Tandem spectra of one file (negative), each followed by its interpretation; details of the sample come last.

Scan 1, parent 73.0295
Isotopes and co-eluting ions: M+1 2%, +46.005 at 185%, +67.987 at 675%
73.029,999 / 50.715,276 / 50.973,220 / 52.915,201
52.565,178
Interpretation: The ion is C3H5O2-. May be an in-source fragment. RT = 620 s CE 35.

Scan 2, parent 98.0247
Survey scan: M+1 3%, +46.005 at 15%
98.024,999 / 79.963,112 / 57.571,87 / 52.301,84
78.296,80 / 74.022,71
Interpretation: The ion is C4H4NO2-. A better scan would help confirm this. RT = 615 s CE 35.

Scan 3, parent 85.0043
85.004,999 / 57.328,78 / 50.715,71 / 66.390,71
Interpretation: The ion is C2HN2O2-. A better scan would help confirm this. RT = 617 s CE 35.

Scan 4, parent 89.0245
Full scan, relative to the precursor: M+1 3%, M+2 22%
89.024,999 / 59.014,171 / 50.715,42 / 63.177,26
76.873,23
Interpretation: C3H5O3-; most likely C3H6O3 as [M-H]-. No structure assigned. A better scan would help confirm this. (p = 0.80). RT = 613 s CE 35.
Peaks:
- 89.024 = precursor
- 59.014 = C2H3O2- (CH2O lost)
Ranked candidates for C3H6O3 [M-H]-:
- 3-hydroxypropionic acid, O=C(O)CCO 0.32
- 3-(hydroxymethyl)oxiran-2-ol, OCC1OC1O 0.09
- Methoxyacetic acid, COCC(=O)O 0.09
- other 0.50

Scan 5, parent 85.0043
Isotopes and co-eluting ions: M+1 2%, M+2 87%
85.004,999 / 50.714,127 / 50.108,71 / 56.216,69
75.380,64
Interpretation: The ion is C2HN2O2-. A better scan would help confirm this. RT = 612 s CE 35.

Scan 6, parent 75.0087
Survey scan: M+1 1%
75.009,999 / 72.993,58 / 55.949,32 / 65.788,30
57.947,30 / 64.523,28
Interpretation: C2H3O3-; most likely C2H4O3 as [M-H]-. No structure assigned. RT = 613 s CE 35.

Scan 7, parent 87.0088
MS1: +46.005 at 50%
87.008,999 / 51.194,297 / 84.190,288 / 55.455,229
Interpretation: The ion is C3H3O3-. A better scan would help confirm this. RT = 620 s CE 35.

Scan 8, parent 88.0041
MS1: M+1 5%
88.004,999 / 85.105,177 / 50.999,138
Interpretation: The ion is C2H2NO3-. A better scan would help confirm this. RT = 621 s CE 35.

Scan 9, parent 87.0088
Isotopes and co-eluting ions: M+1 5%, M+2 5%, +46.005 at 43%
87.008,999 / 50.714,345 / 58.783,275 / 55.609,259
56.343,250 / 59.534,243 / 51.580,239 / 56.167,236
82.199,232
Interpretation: The ion is C3H3O3-. A better scan would help confirm this. Some main peaks are unassigned, so the spectrum may be mixed. RT = 614 s CE 35.

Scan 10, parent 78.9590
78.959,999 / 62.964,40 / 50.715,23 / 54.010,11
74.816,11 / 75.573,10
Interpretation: Tentative composition CClO2-. A better scan would help confirm this. RT = 619 s CE 35.

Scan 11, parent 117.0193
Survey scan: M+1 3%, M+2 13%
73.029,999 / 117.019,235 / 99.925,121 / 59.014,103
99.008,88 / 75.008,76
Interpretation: Tentatively Succinic acid, O=C(O)CCC(=O)O (C4H6O4, [M-H]-). (p = 0.63). RT = 618 s CE 35.
Peaks:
- 117.019 = precursor
- 99.008 = C4H3O3- (H2O lost)
- 75.008 = C2H3O3- (C2H2O lost)
- 73.029 = C3H5O2- (CO2 lost)
- 59.014 = C2H3O2- (C2H2O2 lost)
Ranked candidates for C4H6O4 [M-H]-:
- Succinic acid, O=C(O)CCC(=O)O 0.63
- other 0.37

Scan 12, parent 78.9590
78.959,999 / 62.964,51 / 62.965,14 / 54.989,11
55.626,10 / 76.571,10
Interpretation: Tentative composition CClO2-. A better scan would help confirm this. RT = 615 s CE 35.

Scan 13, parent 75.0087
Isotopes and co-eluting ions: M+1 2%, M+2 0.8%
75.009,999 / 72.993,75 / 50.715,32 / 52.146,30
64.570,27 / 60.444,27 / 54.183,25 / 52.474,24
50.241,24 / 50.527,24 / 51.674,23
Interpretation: The ion is C2H3O3-. A better scan would help confirm this. RT = 618 s CE 35.

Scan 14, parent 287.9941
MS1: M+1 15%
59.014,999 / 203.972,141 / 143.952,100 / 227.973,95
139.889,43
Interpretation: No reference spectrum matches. Ranked ion formulas (unconfirmed): C8H8N3O5P2- 0.14. Fragments with one fitting formula: 59.014 C2H3O2-. RT = 614 s CE 35.

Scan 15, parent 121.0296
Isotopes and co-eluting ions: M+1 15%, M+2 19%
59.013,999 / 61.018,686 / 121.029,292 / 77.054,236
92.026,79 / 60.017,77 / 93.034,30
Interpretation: C7H5O2-; most likely C7H6O2 as [M-H]-. No structure assigned. RT = 611 s CE 35.

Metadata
Species: Homo sapiens
MS platform: Thermo Orbitrap Fusion Lumos Tribrid
Sample: clinical group: leukemia; material: pre-infusion CD19 CAR-T cells; method: HILIC negative mode; sample source: CAR-T cells; outcome: Long term responders
Project: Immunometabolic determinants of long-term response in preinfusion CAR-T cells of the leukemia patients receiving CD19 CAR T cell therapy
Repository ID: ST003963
